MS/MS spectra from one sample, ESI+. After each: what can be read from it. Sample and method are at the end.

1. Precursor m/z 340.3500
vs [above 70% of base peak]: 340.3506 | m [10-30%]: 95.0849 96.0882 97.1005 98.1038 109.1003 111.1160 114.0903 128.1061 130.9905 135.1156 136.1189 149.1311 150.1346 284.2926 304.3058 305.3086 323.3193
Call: By mass alone: 135.1156 C10H15+, 128.1061 C7H14NO+, 114.0903 C6H12NO+, 111.1160 C8H15+, 109.1003 C8H13+, 97.1005 C7H13+, 95.0849 C7H11+. tR 29.1 min.

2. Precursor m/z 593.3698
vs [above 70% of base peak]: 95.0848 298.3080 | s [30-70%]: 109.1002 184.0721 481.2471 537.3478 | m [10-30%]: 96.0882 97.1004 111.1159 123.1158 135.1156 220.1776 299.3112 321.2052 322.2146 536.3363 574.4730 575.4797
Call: By mass alone: 135.1156 C10H15+, 123.1158 C9H15+, 111.1159 C8H15+, 109.1002 C8H13+, 97.1004 C7H13+, 95.0848 C7H11+. tR 29.3 min.

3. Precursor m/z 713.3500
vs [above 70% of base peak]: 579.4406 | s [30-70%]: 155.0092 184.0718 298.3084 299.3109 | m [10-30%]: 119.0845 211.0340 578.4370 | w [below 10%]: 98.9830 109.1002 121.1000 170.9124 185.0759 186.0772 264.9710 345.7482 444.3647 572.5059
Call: By mass alone: 121.1000 C9H13+, 119.0845 C9H11+, 109.1002 C8H13+. tR 29.4 min.

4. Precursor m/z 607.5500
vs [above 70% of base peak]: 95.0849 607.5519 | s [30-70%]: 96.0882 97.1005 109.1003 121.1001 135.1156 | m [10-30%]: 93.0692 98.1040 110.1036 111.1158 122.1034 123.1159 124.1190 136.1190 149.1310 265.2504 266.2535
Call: By mass alone: 149.1310 C11H17+, 135.1156 C10H15+, 123.1159 C9H15+, 121.1001 C9H13+, 111.1158 C8H15+, 109.1003 C8H13+, 97.1005 C7H13+, 95.0849 C7H11+, 93.0692 C7H9+. tR 29.7 min.

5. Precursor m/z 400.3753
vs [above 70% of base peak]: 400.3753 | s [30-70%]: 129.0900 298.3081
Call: Best ion formula, uncertain: C24H50NO3+. Confidence 0.74. tR 30.3 min.
Peaks: m/z 400.3753 C24H50NO3+ (precursor); m/z 298.3081 C19H40NO+; m/z 129.0900 C7H13O2+

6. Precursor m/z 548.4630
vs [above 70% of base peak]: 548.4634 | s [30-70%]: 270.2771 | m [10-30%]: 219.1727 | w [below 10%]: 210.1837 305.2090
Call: Best ion formula, uncertain: C34H62NO4+. A better scan would help confirm this. Confidence 0.73. tR 30.5 min.
Peaks: m/z 548.4634 C34H62NO4+ (precursor); m/z 305.2090 C19H29O3+; m/z 270.2771 C17H36NO+; m/z 219.1727 C15H23O+; m/z 210.1837 C13H24NO+

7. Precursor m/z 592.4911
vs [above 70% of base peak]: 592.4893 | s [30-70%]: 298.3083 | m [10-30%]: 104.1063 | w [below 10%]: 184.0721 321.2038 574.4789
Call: Ranked ion formulas (unconfirmed): C36H66NO5+, score 0.83. If C36H66NO5+: peaks explained: 574.4789 C36H64NO4+, 321.2038 C19H29O4+, 298.3083 C19H40NO+, 104.1063 C5H14NO+. tR 30.5 min.

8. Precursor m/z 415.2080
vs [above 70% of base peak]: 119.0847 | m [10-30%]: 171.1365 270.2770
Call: Best ion formula, uncertain: C24H31O6+. Confidence 0.69. tR 30.6 min.
Ranked candidates for C24H30O6 [M+H]+: CCc1ccc(C2OC3COC(c4ccc(CC)cc4)OC3C(C(O)CO)O2)cc1: 0.17; Dimethyldibenzylidene sorbitol, Cc1ccc(C2OC3COC(c4ccc(C)c(C)c4)OC3C(C(O)CO)O2)cc1C: 0.08; not listed: 0.75
Peaks: m/z 171.1365 C10H19O2+; m/z 119.0847 C9H11+

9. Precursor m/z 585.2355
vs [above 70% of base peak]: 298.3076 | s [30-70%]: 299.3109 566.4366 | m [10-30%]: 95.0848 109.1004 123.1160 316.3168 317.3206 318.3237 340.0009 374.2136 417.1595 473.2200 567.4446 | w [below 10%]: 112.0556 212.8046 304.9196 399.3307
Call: By mass alone: 123.1160 C9H15+, 109.1004 C8H13+, 95.0848 C7H11+. tR 30.6 min.

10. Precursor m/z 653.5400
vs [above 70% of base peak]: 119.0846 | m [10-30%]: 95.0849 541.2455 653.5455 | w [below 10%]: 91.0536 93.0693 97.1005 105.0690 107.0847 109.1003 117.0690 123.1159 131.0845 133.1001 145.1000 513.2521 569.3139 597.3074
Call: By mass alone: 145.1000 C11H13+, 133.1001 C10H13+, 131.0845 C10H11+, 119.0846 C9H11+, 117.0690 C9H9+, 109.1003 C8H13+, 105.0690 C8H9+, 97.1005 C7H13+, 95.0849 C7H11+, 93.0693 C7H9+, 91.0536 C7H7+. Ranked ion formulas (unconfirmed): C38H73N2O6+, score 0.09. tR 30.7 min.

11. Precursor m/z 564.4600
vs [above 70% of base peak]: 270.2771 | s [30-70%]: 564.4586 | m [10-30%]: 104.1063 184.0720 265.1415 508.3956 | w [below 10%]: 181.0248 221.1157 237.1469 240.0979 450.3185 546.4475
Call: Ranked ion formulas (unconfirmed): C34H62NO5+, score 0.68. Top candidate: [M+H]+ of C34H61NO5. If C34H62NO5+: fragment formulas: 546.4475 C34H60NO4+, 508.3956 C30H54NO5+, 450.3185 C26H44NO5+, 270.2771 C17H36NO+, 265.1415 C15H21O4+, 237.1469 C14H21O3+, 221.1157 C13H17O3+, 104.1063 C5H14NO+. tR 31.0 min.

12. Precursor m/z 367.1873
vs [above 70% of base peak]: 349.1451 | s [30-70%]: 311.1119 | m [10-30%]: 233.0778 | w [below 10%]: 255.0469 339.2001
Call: Composition C23H27O4+; not identified further. A better scan would help confirm this. Much of the strong signal is not assigned to this ion. tR 31.3 min.

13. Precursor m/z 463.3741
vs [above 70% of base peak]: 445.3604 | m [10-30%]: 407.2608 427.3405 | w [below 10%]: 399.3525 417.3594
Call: Composition C29H51O4+; not identified further. A better scan would help confirm this. tR 31.4 min.

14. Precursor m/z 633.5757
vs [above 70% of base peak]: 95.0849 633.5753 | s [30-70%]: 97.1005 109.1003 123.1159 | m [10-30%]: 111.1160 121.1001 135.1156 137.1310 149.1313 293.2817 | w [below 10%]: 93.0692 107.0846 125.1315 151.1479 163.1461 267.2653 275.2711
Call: Best ion formula, uncertain: C41H77O4+. Confidence 0.81. tR 31.6 min.
Peaks: m/z 633.5753 C41H77O4+ (precursor); m/z 293.2817 C20H37O+; m/z 275.2711 C20H35+; m/z 267.2653 C18H35O+; m/z 163.1461 C12H19+; m/z 151.1479 C11H19+; m/z 149.1313 C11H17+; m/z 137.1310 C10H17+; m/z 135.1156 C10H15+; m/z 125.1315 C9H17+; m/z 123.1159 C9H15+; m/z 121.1001 C9H13+; m/z 111.1160 C8H15+; m/z 109.1003 C8H13+; m/z 107.0846 C8H11+; m/z 97.1005 C7H13+; m/z 95.0849 C7H11+; m/z 93.0692 C7H9+

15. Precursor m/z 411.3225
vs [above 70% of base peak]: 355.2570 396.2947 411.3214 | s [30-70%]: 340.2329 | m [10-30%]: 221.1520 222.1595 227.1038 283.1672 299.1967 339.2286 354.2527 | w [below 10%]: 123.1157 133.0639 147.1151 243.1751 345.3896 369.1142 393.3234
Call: Best ion formula, uncertain: C28H43O2+. tR 31.8 min.

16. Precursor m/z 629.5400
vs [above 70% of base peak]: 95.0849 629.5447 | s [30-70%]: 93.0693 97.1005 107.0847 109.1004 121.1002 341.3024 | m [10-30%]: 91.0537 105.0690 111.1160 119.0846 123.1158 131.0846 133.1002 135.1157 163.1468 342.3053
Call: Ranked ion formulas (unconfirmed): C36H73N2O6+, score 0.58. If C36H73N2O6+: fragments: 341.3024 C21H41O3+, 163.1468 C12H19+, 135.1157 C10H15+, 133.1002 C10H13+, 131.0846 C10H11+, 123.1158 C9H15+, 121.1002 C9H13+, 119.0846 C9H11+, 111.1160 C8H15+, 109.1004 C8H13+, 107.0847 C8H11+, 105.0690 C8H9+, 97.1005 C7H13+, 95.0849 C7H11+, 93.0693 C7H9+, 91.0537 C7H7+. tR 32.3 min.

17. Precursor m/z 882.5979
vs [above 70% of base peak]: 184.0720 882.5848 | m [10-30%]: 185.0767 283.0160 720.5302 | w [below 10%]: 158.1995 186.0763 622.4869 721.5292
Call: Best ion formula, uncertain: C45H89NO13P+. This ion alone may not settle the call. Confidence 0.80. tR 32.4 min.
Peaks: m/z 720.5302 C42H75NO6P+; m/z 622.4869 C33H68NO9+; m/z 184.0720 C5H15NO4P+

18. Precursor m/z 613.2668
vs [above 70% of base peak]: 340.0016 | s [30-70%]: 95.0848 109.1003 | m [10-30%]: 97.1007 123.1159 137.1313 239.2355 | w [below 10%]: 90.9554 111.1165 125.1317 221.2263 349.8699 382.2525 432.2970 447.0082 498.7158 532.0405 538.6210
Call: By mass alone: 137.1313 C10H17+, 125.1317 C9H17+, 123.1159 C9H15+, 111.1165 C8H15+, 109.1003 C8H13+, 97.1007 C7H13+, 95.0848 C7H11+. tR 32.6 min.

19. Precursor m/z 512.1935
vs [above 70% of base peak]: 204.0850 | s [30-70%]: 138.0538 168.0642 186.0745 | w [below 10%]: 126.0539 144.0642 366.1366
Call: Tentatively globo-H, CC(=O)NC1C(O)OC(CO)C(O)C1OC1OC(CO)C(O)C(O)C1OC1OC(C)C(O)C(O)C1O or a related isomer (C20H35NO15, [M+H-H2O]+). Confidence 0.52. tR 33.5 min.
Ranked candidates for C20H35NO15 [M+H-H2O]+: globo-H, CC(=O)NC1C(O)OC(CO)C(O)C1OC1OC(CO)C(O)C(O)C1OC1OC(C)C(O)C(O)C1O: 0.27; Glycan Le-X Trisaccharide, CC(=O)NC1C(O)OC(CO)C(OC2OC(CO)C(O)C(O)C2O)C1OC1OC(C)C(O)C(O)C1O: 0.08; Glycan Le-A Trisaccharide, CC(=O)NC1C(O)OC(CO)C(OC2OC(C)C(O)C(O)C2O)C1OC1OC(CO)C(O)C(O)C1O: 0.06; not listed: 0.59
Peaks: m/z 366.1366 C14H24NO10+; m/z 204.0850 C8H14NO5+; m/z 186.0745 C8H12NO4+; m/z 168.0642 C8H10NO3+; m/z 144.0642 C6H10NO3+; m/z 138.0538 C7H8NO2+; m/z 126.0539 C6H8NO2+

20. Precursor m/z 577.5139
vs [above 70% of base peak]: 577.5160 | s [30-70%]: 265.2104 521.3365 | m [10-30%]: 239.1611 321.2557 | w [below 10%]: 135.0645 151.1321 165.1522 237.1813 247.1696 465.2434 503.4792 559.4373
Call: Best ion formula, uncertain: C37H69O4+. A better scan would help confirm this. Much of the strong signal is not assigned to this ion. tR 34.4 min.

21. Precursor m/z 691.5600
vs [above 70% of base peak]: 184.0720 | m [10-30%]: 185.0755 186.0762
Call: Best ion formula, uncertain: C38H78N2O6P+. The selected precursor is its M+2 isotope peak. Confidence 0.63. tR 34.5 min.

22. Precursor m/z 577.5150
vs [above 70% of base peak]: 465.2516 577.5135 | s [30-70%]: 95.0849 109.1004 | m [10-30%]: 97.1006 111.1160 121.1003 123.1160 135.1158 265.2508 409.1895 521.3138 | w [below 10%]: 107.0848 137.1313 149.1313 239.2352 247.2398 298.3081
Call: Best ion formula, uncertain: C37H69O4+. Confidence 0.80. tR 35.5 min.
Peaks: m/z 577.5135 C37H69O4+ (precursor); m/z 265.2508 C18H33O+; m/z 247.2398 C18H31+; m/z 239.2352 C16H31O+; m/z 149.1313 C11H17+; m/z 137.1313 C10H17+; m/z 135.1158 C10H15+; m/z 123.1160 C9H15+; m/z 121.1003 C9H13+; m/z 111.1160 C8H15+; m/z 109.1004 C8H13+; m/z 107.0848 C8H11+; m/z 97.1006 C7H13+; m/z 95.0849 C7H11+

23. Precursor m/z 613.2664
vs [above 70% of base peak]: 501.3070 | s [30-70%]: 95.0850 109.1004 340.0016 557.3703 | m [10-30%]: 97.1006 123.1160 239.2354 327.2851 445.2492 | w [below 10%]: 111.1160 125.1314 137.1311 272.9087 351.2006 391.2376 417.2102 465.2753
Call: By mass alone: 137.1311 C10H17+, 123.1160 C9H15+, 111.1160 C8H15+, 109.1004 C8H13+, 97.1006 C7H13+, 95.0850 C7H11+. tR 35.7 min.

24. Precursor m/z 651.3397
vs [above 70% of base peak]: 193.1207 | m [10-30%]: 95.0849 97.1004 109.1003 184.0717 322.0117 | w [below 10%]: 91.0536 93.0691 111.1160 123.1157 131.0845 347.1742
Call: By mass alone: 131.0845 C10H11+, 123.1157 C9H15+, 109.1003 C8H13+, 97.1004 C7H13+, 95.0849 C7H11+, 91.0536 C7H7+. Ranked ion formulas (unconfirmed): C28H51N4O13+, score 0.09. tR 36.0 min.

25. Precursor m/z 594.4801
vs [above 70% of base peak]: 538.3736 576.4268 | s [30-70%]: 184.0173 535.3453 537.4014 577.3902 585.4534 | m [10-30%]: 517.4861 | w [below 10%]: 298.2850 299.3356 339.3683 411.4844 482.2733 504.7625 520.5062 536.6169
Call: Composition C32H69NO6P+; not identified further. A better scan would help confirm this. Much of the strong signal is not assigned to this ion. tR 36.4 min.

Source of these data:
Organism or sample type: Homo sapiens
Acquired on: LTQ Orbitrap Velos
Preparation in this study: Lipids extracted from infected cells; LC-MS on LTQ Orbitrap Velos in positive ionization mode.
Dose: MOI 5
Strain: 2B4
Material: cells
Treatment: icSARS-CoV infection
Time: 24 h post-infection
Method: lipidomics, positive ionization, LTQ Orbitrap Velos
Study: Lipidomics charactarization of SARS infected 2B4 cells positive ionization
